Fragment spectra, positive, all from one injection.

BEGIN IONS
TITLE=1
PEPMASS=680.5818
381.2997 44 C23H41O4+
409.3306 27 C25H45O4+
495.2653 11
551.3268 14
575.5025 21 C37H67O4+
603.5323 14 C39H71O4+ loss of C2H7NO2
607.3875 20
645.5679 9 C41H75NO4+•
663.4525 62
680.5836 100 C41H78NO6+ precursor
END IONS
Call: Ion formula C41H78NO6+; adduct and structure open. Likely class: Glycerolipids. Observed at 8.5 min.

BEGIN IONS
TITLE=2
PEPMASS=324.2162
149.0223 64 C8H5O3+
205.0837 37
223.1076 5
271.1471 4
279.1582 67 C16H23O4+ loss of C2H7N
282.1781 5
307.1729 3
307.2113 5
324.2151 100 C18H30NO4+ precursor
END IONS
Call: Tentative composition C18H30NO4+. This spectrum alone may not be enough to confirm it. Observed at 8.8 min.
Structure candidates for C18H26O4 [M+NH4]+, most likely first: Dipentyl phthalate, CCCCCOC(=O)c1ccccc1C(=O)OCCCCC, p=24% | not listed, p=76%

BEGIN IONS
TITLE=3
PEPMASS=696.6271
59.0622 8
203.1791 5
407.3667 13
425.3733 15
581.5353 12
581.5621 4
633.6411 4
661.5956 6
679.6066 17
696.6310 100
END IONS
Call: Ion formula C46H82NO3+; adduct and structure open. A better scan would help confirm this. Observed at 8.8 min.

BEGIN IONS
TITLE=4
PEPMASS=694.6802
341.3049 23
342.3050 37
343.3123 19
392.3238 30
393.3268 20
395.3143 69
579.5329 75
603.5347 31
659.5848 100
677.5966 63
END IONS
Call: Likely inorganic or metal-containing ion. A better scan would help confirm this. Observed at 8.7 min.

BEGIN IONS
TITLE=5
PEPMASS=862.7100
545.4546 28 C33H62NaO4+
547.4675 39 C33H64NaO4+
573.4835 67 C35H66NaO4+
575.4997 50
577.5067 7
601.5118 9
603.5312 7
809.6941 8
827.7066 100
845.7201 25
END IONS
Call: Ion formula C50H97NNaO8+; adduct and structure open. Another ion of the same compound would help confirm this. Observed at 8.8 min.

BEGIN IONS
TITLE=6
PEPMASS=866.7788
549.4860 81 C35H65O4+
551.5007 9 C35H67O4+
567.4940 5
575.5024 50
577.5168 100 C37H69O4+
605.5400 4
831.7405 36 C53H99O6+ loss of H2O + NH3
849.7518 26 C53H101O7+ loss of NH3
866.7759 47 C53H104NO7+ precursor
END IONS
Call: Ion C53H104NO7+, likely [M+NH4]+ of C53H100O7; structure open. Likely class: Glycerolipids. Observed at 9.4 min.

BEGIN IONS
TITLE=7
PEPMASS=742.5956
417.2969 7
443.3172 100 C28H43O4+
469.3408 8
601.5192 42 C39H69O4+
603.5327 95 C39H71O4+
627.5255 10
627.5576 6
707.5245 8
725.4896 5
725.5793 6
END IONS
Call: Ion C46H80NO6+, likely [M+NH4]+ of C46H76O6; structure open. Observed at 9.0 min.
Structure candidates for C46H76O6 [M+NH4]+, most likely first: 1,3-bis[[(Z)-octadec-9-enoyl]oxy]propan-2-yl benzoate, CCCCCCCCC=CCCCCCCCC(=O)OCC(COC(=O)CCCCCCCC=CCCCCCCCC)OC(=O)c1ccccc1, p=14% | CCCCCCCCC=CCCCCCCCC(=O)OCC(COC(=O)c1ccccc1)OC(=O)CCCCCCCC=CCCCCCCCC (in silico), p=13% | CCCCCCCCC=CCCCCCCCC(=O)OCC(COc1ccc(C=O)cc1)OC(=O)CCCCCCCC=CCCCCCCCC, p=5% | not listed, p=68%

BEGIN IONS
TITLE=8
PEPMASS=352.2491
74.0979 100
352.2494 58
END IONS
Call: Ion formula C20H34NO4+; adduct and structure open. A better scan would help confirm this. Observed at 9.0 min.

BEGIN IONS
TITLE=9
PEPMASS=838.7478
521.4555 26 C33H61O4+
547.4698 20
549.4857 100 C35H65O4+
551.4993 7
575.5001 17
577.5156 11 C37H69O4+
803.7089 20 C51H95O6+ loss of H2O + NH3
821.7188 16 C51H97O7+ loss of NH3
838.7462 55 C51H100NO7+ precursor
END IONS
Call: Ion C51H100NO7+, likely [M+NH4]+ of C51H96O7; structure open. Likely class: Glycerolipids. Observed at 9.1 min.

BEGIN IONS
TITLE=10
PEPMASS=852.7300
537.4866 12 C34H65O4+
549.4868 10 C35H65O4+
551.5018 29 C35H67O4+
563.4993 46
565.5032 26
577.5173 100 C37H69O4+
579.4966 78 C36H67O5+
591.5338 21 C38H71O4+
607.5266 12 C38H71O5+
835.7285 20 C51H97NO7+•
END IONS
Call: Tentative composition C51H98NO8+. A better scan would help confirm this. Observed at 9.5 min.

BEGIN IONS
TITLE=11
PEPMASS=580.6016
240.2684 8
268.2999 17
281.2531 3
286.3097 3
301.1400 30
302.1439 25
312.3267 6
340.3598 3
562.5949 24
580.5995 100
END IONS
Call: Ion C38H78NO2+, likely [M+H]+ of C38H77NO2; structure open. Observed at 8.5 min.

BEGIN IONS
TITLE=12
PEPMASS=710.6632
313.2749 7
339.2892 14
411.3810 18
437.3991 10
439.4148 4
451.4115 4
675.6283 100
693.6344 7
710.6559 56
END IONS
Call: Losses from the precursor: H2O + NH3 to 675.6283. Tentative formulas, best first: C44H88NO5+, score 0.90. Top candidate: [M+NH4]+ of C44H84O5. Under C44H88NO5+: peaks explained: 675.6283 C44H83O4+, 439.4148 C28H55O3+, 437.3991 C28H53O3+, 411.3810 C26H51O3+, 339.2892 C21H39O3+, 313.2749 C19H37O3+. Observed at 9.4 min.

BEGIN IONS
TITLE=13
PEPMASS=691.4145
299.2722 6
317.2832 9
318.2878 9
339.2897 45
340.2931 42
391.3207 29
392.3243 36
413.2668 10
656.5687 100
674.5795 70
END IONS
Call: Tentative composition C40H60NaO8+. A better scan would help confirm this. Observed at 8.3 min.

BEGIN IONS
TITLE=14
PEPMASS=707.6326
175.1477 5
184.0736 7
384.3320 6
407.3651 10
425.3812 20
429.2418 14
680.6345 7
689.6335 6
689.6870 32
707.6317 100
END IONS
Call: Tentative composition C48H83O3+. A better scan would help confirm this. Observed at 9.2 min.

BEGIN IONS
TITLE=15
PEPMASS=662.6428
278.2838 38 C19H36N+
296.2945 6 C19H38NO+
626.6230 13 C43H80NO+ loss of 2 H2O
644.6320 100 C43H82NO2+ loss of H2O
662.6421 31 C43H84NO3+ precursor
END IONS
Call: A weak lead: Cer 43:2;O2, C43H83NO3, [M+H]+. Observed at 8.6 min.

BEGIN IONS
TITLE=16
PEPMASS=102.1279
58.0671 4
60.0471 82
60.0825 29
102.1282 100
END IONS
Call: Tentative composition C6H16N+. Observed at 8.3 min.

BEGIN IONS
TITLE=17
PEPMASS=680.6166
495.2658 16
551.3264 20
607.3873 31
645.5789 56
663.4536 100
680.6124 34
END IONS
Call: Tentative composition C42H82NO5+. Much of the strong signal is not assigned to this ion. Observed at 8.8 min.

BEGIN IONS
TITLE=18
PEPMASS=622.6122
224.2361 4 C15H30N+
236.2366 42 C16H30N+
254.2478 7 C16H32NO+
264.2681 15 C18H34N+
574.5895 5 C39H76NO+ loss of CH4O2
586.5901 16 C40H76NO+ loss of 2 H2O
604.6004 100 C40H78NO2+ loss of H2O
622.6112 27 C40H80NO3+ precursor
END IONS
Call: A weak lead: Cer 40:1;O2, C40H79NO3, [M+H]+. Observed at 8.5 min.

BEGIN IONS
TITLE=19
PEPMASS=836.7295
519.4415 26 C33H59O4+
521.4551 15 C33H61O4+
547.4710 100 C35H63O4+
549.4865 20 C35H65O4+
565.4770 7
573.4830 9
575.4952 31
651.5361 13
801.6918 53 C51H93O6+ loss of H2O + NH3
819.6974 31
END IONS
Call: Tentative composition C51H98NO7+. Observed at 8.8 min.

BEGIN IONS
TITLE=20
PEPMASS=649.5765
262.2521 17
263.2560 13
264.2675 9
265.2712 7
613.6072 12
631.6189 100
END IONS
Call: Tentative composition C41H77O5+. Another ion of the same compound would help confirm this. Much of the strong signal is not assigned to this ion. Observed at 8.5 min.

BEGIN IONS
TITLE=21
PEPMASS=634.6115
238.2520 4 C16H32N+
250.2524 41 C17H32N+
264.2674 5 C18H34N+
268.2625 7 C17H34NO+
598.5907 14 C41H76NO+ loss of 2 H2O
616.6016 100 C41H78NO2+ loss of H2O
634.6118 28 C41H80NO3+ precursor
END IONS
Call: Ion C41H80NO3+, likely [M+H]+ of C41H79NO3; structure open. Observed at 8.3 min.

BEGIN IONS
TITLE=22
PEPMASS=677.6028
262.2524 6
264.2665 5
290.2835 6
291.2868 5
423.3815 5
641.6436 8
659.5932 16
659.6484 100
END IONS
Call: Tentative composition C43H81O5+. Much of the strong signal is not assigned to this ion. Observed at 9.0 min.

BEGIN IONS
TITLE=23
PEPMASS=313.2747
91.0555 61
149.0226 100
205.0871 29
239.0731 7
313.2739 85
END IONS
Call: Tentative composition C19H37O3+. A better scan would help confirm this. Observed at 8.9 min.

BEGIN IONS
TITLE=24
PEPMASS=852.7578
535.4686 30 C34H63O4+
537.4860 5 C34H65O4+
549.4799 21
561.4822 10
563.5006 45 C36H67O4+
575.5015 12
577.5147 8
817.7162 25
835.7375 14 C52H99O7+ loss of NH3
852.7473 100
END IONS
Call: Tentative composition C52H102NO7+. Observed at 9.2 min.

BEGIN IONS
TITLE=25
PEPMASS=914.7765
575.5007 3 C37H67O4+
577.5154 5 C37H69O4+
591.4963 18 C37H67O5+
601.5159 3 C39H69O4+
603.5341 11 C39H71O4+
615.4966 19 C39H67O5+
627.5298 9
879.7408 16 C57H99O6+ loss of H2O + NH3
897.7501 17 C57H101O7+ loss of NH3
914.7750 100 C57H104NO7+ precursor
END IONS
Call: Tentative composition C57H104NO7+. Observed at 9.5 min.

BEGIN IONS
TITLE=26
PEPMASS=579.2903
301.1412 100 C16H22NaO4+
579.2931 17 C32H44NaO8+ precursor
END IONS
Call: Tentative composition C32H44NaO8+. A better scan would help confirm this. Observed at 9.0 min.

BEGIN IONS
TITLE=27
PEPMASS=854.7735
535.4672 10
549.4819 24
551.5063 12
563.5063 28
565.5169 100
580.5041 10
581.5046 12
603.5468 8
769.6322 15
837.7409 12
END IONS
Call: Tentative composition C52H102NO7+. What was isolated is the M+2 isotope of that ion. Observed at 9.5 min.

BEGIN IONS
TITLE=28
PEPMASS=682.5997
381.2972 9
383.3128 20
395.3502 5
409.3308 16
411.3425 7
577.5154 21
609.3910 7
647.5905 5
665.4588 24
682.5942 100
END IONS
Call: Ion formula C41H80NO6+; adduct and structure open. Observed at 8.9 min.

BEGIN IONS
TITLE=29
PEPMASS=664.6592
298.3099 3 C19H40NO+
341.3038 12 C21H41O3+
495.2631 3
496.2679 9
552.3311 9
608.3912 12
628.6396 5 C43H82NO+ loss of 2 H2O
629.5510 8
646.6489 76 C43H84NO2+ loss of H2O
664.6586 100 C43H86NO3+ precursor
END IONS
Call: A weak lead: Cer 43:1;O2, C43H85NO3, [M+H]+. Observed at 8.8 min.

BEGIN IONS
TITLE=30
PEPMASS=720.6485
311.2579 4 C19H35O3+
339.2891 9 C21H39O3+
341.3056 4 C21H41O3+
419.3522 4 C27H47O3+
421.3671 9 C27H49O3+
423.3821 6 C27H51O3+
449.3983 8 C29H53O3+
685.6118 100 C45H81O4+ loss of H2O + NH3
703.6230 16 C45H83O5+ loss of NH3
720.6503 51 C45H86NO5+ precursor
END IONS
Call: Tentative composition C45H86NO5+. Observed at 9.0 min.

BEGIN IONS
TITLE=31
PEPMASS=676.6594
264.2697 4
278.2839 6 C19H36N+
292.3000 20 C20H38N+
640.6381 8 C44H82NO+ loss of 2 H2O
658.6494 100 C44H84NO2+ loss of H2O
676.6578 48 C44H86NO3+ precursor
END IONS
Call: A weak lead: Cer 44:2;O2, C44H85NO3, [M+H]+. Observed at 8.8 min.

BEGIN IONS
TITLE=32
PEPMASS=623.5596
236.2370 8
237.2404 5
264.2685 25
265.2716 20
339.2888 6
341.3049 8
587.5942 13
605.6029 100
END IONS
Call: Ion formula C39H75O5+; adduct and structure open. Much of the strong signal is not assigned to this ion. Observed at 8.5 min.

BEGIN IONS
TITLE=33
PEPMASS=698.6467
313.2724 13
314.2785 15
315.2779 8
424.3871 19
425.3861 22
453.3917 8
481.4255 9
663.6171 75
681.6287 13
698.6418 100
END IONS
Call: Tentative composition C46H84NO3+. A better scan would help confirm this. Observed at 9.2 min.

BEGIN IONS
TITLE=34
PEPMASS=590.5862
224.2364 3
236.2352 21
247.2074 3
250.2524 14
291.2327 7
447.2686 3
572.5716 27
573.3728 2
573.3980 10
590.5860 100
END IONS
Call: Tentative composition C39H76NO2+. A better scan would help confirm this. Observed at 8.3 min.

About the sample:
Study design: Huh-7 (HuH-7 Lok) hepatoma cells with stable overexpression or shRNA knockdown of NAFLD-associated genes (GCKR, PPP1R3B, TM6SF2) were lipid-starved and loaded with oleic acid. Untargeted lipidomics compares each modified line with its vector or non-targeting control.
Run type: pooled QC
Method: positive mode QTOF lipidomics
Dataset: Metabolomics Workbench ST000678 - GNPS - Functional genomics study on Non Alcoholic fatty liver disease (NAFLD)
